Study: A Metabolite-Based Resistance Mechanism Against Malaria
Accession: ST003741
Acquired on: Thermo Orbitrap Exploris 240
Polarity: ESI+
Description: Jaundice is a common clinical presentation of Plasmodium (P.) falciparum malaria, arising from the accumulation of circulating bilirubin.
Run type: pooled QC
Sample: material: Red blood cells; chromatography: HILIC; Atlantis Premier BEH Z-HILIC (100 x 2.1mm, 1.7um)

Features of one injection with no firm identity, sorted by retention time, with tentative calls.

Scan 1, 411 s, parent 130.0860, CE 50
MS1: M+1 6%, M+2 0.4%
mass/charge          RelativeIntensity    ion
130.086              31.7                 C6H12NO2+ precursor
84.081               100.0                C5H10N+ (loss of CH2O2)
Annotation: Tentatively Pipecolic acid, O=C(O)C1CCCCN1 (C6H11NO2, [M+H]+). Estimated probability 0.67.
Possible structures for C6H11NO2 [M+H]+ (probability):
Pipecolic acid, O=C(O)C1CCCCN1: 0.67
other: 0.33

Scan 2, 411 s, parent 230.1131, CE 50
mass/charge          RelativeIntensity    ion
230.114              68.4                 C9H16N3O4+ precursor
224.894              33.3
143.090              78.6
102.986              27.5
84.080               30.1                 C5H10N+
74.018               33.7
71.069               39.7
70.065               96.5                 C4H8N+
60.081               100.0                C3H10N+
59.073               32.2
58.065               62.8                 C3H8N+
52.026               29.9
Annotation: Likely formula C9H15N3O4 ([M+H]+, ion C9H16N3O4+). The call may need more than this one scan. Estimated probability 0.70. The spectrum may be mixed.
Possible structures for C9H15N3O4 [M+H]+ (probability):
prolylasparagine, NC(=O)CC(NC(=O)C1CCCN1)C(=O)O: 0.37
other: 0.63

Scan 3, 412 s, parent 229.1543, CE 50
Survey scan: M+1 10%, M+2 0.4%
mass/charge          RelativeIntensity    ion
229.155              100.0                C11H21N2O3+ precursor
170.080              1.6
142.086              41.0                 C7H12NO2+ (loss of C4H9NO)
124.076              4.6                  C7H10NO+
114.091              2.7                  C6H12NO+
114.055              6.5                  C5H8NO2+
98.060               1.4
70.065               54.2                 C4H8N+ pyrrolinium (proline/pyrrolidine immonium)
60.081               9.8                  C3H10N+ protonated trimethylamine
59.073               2.2
58.065               10.7                 C3H8N+
Annotation: [M]+ of C11H21N2O3, probably Tmap, CC(C(=O)N1CCCC1C(=O)[O-])[N+](C)(C)C. Estimated probability 0.70.
Possible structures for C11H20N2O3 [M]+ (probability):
Tmap, CC(C(=O)N1CCCC1C(=O)[O-])[N+](C)(C)C: 0.70
other: 0.30

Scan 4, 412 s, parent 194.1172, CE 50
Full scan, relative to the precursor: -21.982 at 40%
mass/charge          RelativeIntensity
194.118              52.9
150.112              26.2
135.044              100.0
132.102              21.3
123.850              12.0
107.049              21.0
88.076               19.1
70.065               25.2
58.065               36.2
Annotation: Losses from the precursor: C3H9N to 135.044. Low-mass fragments fit 107.049 C7H7O+, 88.076 C4H10NO+, 70.065 C4H8N+, 58.065 C3H8N+.

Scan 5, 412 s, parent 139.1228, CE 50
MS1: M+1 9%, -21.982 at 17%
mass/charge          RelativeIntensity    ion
139.123              100.0                C8H15N2+ precursor
121.040              7.1
111.092              7.8                  C6H11N2+ (loss of C2H4)
110.084              3.5
104.118              3.4
98.097               11.6                 C6H12N+ (loss of C2H3N)
92.110               19.7
75.006               3.8
70.065               7.2                  C4H8N+ (loss of C4H7N)
42.034               4.6                  C2H4N+ (loss of C6H11N)
Annotation: Composition C8H15N2+; not identified further. Estimated probability 1.00.

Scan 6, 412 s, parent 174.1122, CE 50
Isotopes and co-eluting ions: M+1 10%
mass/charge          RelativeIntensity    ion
174.113              100.0                C8H16NO3+ precursor
114.092              31.8                 C6H12NO+ (loss of C2H4O2)
94.114               13.2
50.950               13.8
Annotation: Likely formula C8H15NO3 ([M+H]+, ion C8H16NO3+). Estimated probability 0.83.
Possible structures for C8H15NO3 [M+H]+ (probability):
6-Acetamidohexanoic acid, CC(=O)NCCCCCC(=O)O: 0.37
other: 0.63

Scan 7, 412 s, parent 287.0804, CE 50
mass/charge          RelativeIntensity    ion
180.081              42.4
177.067              100.0                C7H14O3P+
97.005               52.2                 CH6O3P+
92.045               26.5
73.080               30.8
Annotation: Tentatively CCC1(COP(C)(=O)OC)COP(C)(=O)OC1 (C9H20O6P2, [M+H]+). Estimated probability 0.53.
Possible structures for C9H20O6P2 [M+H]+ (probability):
CCC1(COP(C)(=O)OC)COP(C)(=O)OC1: 0.53
other: 0.47

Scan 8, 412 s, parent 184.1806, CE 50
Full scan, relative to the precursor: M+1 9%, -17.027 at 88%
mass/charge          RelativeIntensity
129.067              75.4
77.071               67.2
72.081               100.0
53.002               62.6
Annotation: Best ion formula, uncertain: C10H22N3+.

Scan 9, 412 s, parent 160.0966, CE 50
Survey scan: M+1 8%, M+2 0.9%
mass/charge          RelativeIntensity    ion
160.097              100.0                C7H14NO3+ precursor
102.055              1.4                  C4H8NO2+ (loss of C3H6O)
100.075              0.8                  C5H10NO+ (loss of C2H4O2)
88.076               17.2                 C4H10NO+ (loss of C3H4O2)
73.028               0.5
58.065               5.7                  C3H8N+ dimethyliminium
44.049               1.6                  C2H6N+
Annotation: [M+H]+ of C7H13NO3, probably Betonicine, C[N+]1(C)CC(O)CC1C(=O)[O-]. Estimated probability 0.86.
Possible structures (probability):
Betonicine, C[N+]1(C)CC(O)CC1C(=O)[O-] as [M+H]+: 0.86
4-methyl-1,4-oxazepane-6-carboxylic acid, CN1CCOCC(C(=O)O)C1 as [M+H]+: 0.05
4-hydroxy-1,1-dimethyl-3-pyrrolidin-1-iumcarboxylic acid, C[N+]1(C)CC(O)C(C(=O)O)C1 as [M]+: 0.04
other: 0.05

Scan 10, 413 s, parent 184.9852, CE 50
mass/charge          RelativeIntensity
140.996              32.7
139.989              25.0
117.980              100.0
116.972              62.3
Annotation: Likely inorganic or metal-containing ion. Estimated probability 0.65.

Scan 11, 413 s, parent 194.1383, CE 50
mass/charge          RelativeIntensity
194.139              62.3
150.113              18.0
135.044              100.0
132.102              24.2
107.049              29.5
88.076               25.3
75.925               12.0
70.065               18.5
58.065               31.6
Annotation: Composition C8H20NO4+; not identified further. The spectrum may be mixed.

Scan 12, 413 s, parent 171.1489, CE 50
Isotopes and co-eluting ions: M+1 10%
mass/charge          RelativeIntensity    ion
171.150              31.5                 C9H19N2O+ precursor
154.176              25.6
89.071               43.8                 C3H9N2O+ (loss of C6H10)
83.085               31.9                 C6H11+ (*C1CCCCC1)
72.044               100.0                C3H6NO+ (loss of C6H13N)
46.065               84.0                 C2H8N+
45.986               23.6
Annotation: [M+H]+ of C9H18N2O, probably 3-Cyclohexyl-1,1-dimethylurea, CN(C)C(=O)NC1CCCCC1. Estimated probability 0.90.
Possible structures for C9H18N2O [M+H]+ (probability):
3-Cyclohexyl-1,1-dimethylurea, CN(C)C(=O)NC1CCCCC1: 0.90
other: 0.10

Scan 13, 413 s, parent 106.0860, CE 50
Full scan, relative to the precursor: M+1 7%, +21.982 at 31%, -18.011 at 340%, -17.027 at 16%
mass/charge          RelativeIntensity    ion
106.086              100.0                C4H12NO2+ precursor
88.076               74.2                 C4H10NO+ (loss of H2O)
70.070               17.1
70.065               81.8                 C4H8N+ (loss of 2 H2O)
44.050               21.2                 C2H6N+ (loss of C2H6O2)
Annotation: [M+H]+ of C4H11NO2, probably Diethanolamine, OCCNCCO. Class: Organonitrogen compounds. Estimated probability 0.76.
Possible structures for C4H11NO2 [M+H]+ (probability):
Diethanolamine, OCCNCCO: 0.76
other: 0.24

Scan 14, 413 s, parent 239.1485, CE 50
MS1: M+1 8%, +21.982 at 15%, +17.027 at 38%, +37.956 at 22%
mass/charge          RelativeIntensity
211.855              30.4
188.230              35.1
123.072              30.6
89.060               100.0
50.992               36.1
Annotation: Likely formula C10H22O6 ([M+H]+, ion C10H23O6+). Some main peaks are unassigned, so the spectrum may be mixed.

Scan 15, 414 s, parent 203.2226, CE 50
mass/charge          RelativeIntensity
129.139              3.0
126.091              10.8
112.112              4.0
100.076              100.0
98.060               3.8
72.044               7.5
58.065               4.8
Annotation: Best ion formula, uncertain: C10H27N4+. The spectrum may be mixed.

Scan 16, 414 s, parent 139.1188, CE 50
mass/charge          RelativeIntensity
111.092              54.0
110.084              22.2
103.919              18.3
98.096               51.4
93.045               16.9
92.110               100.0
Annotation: Not annotated. The spectrum may be mixed.
